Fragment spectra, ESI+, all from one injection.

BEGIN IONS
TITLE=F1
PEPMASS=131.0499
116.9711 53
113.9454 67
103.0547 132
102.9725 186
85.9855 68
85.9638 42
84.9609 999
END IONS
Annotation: Ion formula C9H7O+; adduct and structure open. A better scan would help confirm this. Some main peaks are unassigned, so the spectrum may be mixed. Elutes at 1.2 min.

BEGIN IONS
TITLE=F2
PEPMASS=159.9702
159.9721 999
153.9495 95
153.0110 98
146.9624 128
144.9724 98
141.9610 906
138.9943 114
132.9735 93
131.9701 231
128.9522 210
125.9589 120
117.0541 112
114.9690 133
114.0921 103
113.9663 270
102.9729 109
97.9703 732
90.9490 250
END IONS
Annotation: Best ion formula, uncertain: C4H2NO4S+. A better scan would help confirm this. Elutes at 1.2 min.

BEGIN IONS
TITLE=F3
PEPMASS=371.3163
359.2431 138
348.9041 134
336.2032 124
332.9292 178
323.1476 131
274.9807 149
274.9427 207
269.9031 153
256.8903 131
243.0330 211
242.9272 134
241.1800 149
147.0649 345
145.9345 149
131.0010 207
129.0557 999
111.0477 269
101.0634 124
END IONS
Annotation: Ion formula C22H43O4+; adduct and structure open. Some main peaks are unassigned, so the spectrum may be mixed. Elutes at 1.3 min.

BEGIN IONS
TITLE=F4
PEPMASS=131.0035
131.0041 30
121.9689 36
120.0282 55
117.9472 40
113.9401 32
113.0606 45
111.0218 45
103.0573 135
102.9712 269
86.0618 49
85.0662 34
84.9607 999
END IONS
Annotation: Reads as inorganic or metal-containing ion. Confidence 0.80. Elutes at 1.3 min.

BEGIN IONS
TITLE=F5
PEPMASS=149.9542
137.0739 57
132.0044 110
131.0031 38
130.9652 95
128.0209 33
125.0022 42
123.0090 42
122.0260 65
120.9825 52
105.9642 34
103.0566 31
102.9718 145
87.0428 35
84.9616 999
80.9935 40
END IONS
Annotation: Reads as inorganic or metal-containing ion. Confidence 0.80. Elutes at 1.4 min.

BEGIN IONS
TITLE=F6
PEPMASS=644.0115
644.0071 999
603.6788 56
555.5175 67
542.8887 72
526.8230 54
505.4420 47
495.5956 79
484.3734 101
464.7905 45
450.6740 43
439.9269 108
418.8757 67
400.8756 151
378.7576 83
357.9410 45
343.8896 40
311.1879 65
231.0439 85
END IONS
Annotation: Reads as inorganic or metal-containing ion. Confidence 0.65. Elutes at 1.5 min.

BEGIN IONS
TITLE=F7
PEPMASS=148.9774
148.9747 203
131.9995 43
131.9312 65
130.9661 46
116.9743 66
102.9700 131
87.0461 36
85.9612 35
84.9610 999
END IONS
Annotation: Probably not a sample metabolite as such: iron adduct ion, FeC2H7NO3+. Confidence 0.96. Elutes at 1.5 min.

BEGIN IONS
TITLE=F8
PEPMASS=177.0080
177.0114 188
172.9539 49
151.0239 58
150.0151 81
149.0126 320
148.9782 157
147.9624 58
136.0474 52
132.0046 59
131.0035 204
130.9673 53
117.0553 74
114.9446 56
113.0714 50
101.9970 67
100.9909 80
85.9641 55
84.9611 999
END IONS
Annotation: Probably not a sample metabolite as such: iron adduct ion, FeC4H11NO3+. A better scan would help confirm this. Confidence 0.78. Elutes at 1.5 min.

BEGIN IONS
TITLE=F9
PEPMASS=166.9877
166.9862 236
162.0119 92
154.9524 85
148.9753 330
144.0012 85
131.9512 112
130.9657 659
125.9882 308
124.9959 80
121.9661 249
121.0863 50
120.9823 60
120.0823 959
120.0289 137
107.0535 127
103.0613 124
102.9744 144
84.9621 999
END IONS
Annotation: Reads as inorganic or metal-containing ion. Confidence 0.80. Elutes at 1.5 min.

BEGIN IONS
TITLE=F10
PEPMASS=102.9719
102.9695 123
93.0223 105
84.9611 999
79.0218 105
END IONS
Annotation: Reads as inorganic or metal-containing ion. Confidence 0.80. Elutes at 1.5 min.

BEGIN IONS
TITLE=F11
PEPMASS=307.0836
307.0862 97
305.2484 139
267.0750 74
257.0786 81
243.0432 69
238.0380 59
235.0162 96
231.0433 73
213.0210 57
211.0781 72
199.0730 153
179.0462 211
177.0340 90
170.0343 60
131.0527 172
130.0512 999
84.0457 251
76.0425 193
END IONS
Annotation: Low-mass fragments fit 130.0512 C5H8NO3+, 84.0457 C4H6NO+. Possible markers: 84.0457 (glutamate or glutamine fragment). Elutes at 1.5 min.

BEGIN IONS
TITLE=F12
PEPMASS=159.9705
159.9701 599 C4H2NO4S+ (precursor)
141.9599 999 C4NO3S+ (loss of H2O)
141.0939 80
137.9618 70
133.9836 63
132.9775 66
130.9551 80
128.9406 61
125.0593 89
117.9456 64
116.9753 68
115.9624 70
113.9647 408 C3NO2S+ (loss of CH2O2)
99.9468 64
97.9703 461 C3NOS+ (loss of CH2O3)
97.0264 97
84.9594 70
83.9577 61
END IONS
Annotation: Best ion formula, uncertain: C4H2NO4S+. Confidence 0.82. Elutes at 1.7 min.

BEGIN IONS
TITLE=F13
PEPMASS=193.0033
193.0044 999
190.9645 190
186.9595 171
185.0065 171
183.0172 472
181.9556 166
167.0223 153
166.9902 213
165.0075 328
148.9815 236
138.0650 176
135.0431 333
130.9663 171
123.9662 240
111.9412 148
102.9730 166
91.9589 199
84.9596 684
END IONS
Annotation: Unknown. Elutes at 1.7 min.

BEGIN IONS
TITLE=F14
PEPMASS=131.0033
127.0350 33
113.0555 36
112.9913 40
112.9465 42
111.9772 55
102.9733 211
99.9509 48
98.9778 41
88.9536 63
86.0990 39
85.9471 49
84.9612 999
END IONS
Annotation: Reads as inorganic or metal-containing ion. Confidence 0.80. Elutes at 1.8 min.

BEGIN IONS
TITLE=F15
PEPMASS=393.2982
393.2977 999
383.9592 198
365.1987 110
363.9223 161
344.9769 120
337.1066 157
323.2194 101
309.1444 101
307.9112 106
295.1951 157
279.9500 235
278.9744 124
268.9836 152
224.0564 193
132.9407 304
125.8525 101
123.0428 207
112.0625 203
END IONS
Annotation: Ion formula C22H42NaO4+; adduct and structure open. This ion alone may not settle the call. Some main peaks are unassigned, so the spectrum may be mixed. Elutes at 1.8 min.

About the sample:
Organism or sample type: Mus musculus
Instrument: maXis 4G
Preparation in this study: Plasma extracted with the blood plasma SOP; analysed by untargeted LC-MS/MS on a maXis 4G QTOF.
Group: germ-free mouse
Data set: Nobel twin study blood plasma
